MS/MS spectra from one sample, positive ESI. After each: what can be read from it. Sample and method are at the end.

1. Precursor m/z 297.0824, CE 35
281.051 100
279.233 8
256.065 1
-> Likely siloxane background ion. A better scan would help confirm this. Observed at 1971 s.

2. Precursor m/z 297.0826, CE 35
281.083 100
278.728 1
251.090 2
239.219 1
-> Likely siloxane background ion. A better scan would help confirm this. Observed at 1981 s.

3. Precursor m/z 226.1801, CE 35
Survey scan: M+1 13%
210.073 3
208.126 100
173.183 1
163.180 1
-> The ion is C13H24NO2+. Another ion of the same compound would help confirm this. Some main peaks are unassigned, so the spectrum may be mixed. Observed at 1900 s.

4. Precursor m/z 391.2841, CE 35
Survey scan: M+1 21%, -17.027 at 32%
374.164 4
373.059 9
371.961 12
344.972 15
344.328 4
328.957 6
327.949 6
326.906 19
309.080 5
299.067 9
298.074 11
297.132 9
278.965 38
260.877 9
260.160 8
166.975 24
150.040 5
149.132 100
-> Tentative composition C24H39O4+. Some main peaks are unassigned, so the spectrum may be mixed. Observed at 1884 s.

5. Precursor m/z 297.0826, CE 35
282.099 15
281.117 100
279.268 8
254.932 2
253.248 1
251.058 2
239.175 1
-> Likely siloxane background ion. A better scan would help confirm this. Observed at 1991 s.

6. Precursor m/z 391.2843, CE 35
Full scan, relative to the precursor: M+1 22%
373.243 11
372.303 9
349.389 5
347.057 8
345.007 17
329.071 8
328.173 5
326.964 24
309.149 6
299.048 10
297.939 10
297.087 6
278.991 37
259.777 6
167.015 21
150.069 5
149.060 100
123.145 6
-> Tentative composition C24H39O4+. Some main peaks are unassigned, so the spectrum may be mixed. Observed at 1815 s.

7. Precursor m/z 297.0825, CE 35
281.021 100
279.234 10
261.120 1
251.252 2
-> Likely siloxane background ion. A better scan would help confirm this. Observed at 1966 s.

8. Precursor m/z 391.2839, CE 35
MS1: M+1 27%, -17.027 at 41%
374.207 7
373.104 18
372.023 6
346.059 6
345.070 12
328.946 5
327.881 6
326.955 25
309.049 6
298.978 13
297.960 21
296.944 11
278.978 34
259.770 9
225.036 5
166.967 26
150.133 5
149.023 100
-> Tentative composition C24H39O4+. Some main peaks are unassigned, so the spectrum may be mixed. Observed at 1976 s.

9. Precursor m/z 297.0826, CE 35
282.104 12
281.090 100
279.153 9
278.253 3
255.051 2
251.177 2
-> Likely siloxane background ion. A better scan would help confirm this. Observed at 1994 s.

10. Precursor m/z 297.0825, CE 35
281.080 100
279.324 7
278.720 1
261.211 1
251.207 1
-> Likely siloxane background ion. A better scan would help confirm this. Observed at 1979 s.

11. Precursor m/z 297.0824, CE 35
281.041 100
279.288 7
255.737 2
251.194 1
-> Likely siloxane background ion. A better scan would help confirm this. Observed at 1989 s.

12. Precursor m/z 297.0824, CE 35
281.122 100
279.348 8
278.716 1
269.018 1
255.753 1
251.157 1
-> Likely siloxane background ion. A better scan would help confirm this. Observed at 1974 s.

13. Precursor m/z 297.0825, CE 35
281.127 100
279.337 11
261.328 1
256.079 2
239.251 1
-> Likely siloxane background ion. A better scan would help confirm this. Observed at 1816 s.

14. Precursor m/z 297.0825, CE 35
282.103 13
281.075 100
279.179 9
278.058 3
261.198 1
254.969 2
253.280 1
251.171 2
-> Likely siloxane background ion. A better scan would help confirm this. Observed at 2001 s.

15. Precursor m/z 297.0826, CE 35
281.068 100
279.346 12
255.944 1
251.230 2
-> Likely siloxane background ion. A better scan would help confirm this. Observed at 1818 s.

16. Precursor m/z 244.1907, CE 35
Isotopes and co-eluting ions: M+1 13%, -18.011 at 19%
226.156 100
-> Tentative composition C13H26NO3+. A better scan would help confirm this. Observed at 1907 s.

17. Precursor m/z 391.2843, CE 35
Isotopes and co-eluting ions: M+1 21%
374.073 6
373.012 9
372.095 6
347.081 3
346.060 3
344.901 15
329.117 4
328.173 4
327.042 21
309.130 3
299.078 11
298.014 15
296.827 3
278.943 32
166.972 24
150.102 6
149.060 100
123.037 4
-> Tentative composition C24H39O4+. Some main peaks are unassigned, so the spectrum may be mixed. Observed at 1914 s.

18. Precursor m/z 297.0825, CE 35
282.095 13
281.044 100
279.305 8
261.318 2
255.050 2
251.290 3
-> Likely siloxane background ion. A better scan would help confirm this. Observed at 1999 s.

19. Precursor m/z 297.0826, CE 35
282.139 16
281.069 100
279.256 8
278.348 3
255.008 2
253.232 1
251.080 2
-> Likely siloxane background ion. A better scan would help confirm this. Observed at 2037 s.

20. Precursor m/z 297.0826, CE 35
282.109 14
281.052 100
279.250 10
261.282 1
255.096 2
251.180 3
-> Likely siloxane background ion. A better scan would help confirm this. Observed at 1983 s.

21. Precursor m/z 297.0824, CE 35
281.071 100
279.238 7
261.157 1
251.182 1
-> Likely siloxane background ion. A better scan would help confirm this. Observed at 1997 s.

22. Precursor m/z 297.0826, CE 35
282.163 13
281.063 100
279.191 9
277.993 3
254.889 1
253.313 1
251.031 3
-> Likely siloxane background ion. A better scan would help confirm this. Observed at 1986 s.

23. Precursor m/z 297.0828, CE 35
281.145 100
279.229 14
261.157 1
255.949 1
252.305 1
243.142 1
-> Likely siloxane background ion. A better scan would help confirm this. Observed at 1808 s.

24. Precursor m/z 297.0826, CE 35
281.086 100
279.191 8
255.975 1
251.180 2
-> Likely siloxane background ion. A better scan would help confirm this. Observed at 1969 s.

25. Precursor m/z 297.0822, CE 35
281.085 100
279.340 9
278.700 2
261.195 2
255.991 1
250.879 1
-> Likely siloxane background ion. A better scan would help confirm this. Observed at 1976 s.

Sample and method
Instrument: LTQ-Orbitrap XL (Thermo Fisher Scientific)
Sample: blank injection
Dataset: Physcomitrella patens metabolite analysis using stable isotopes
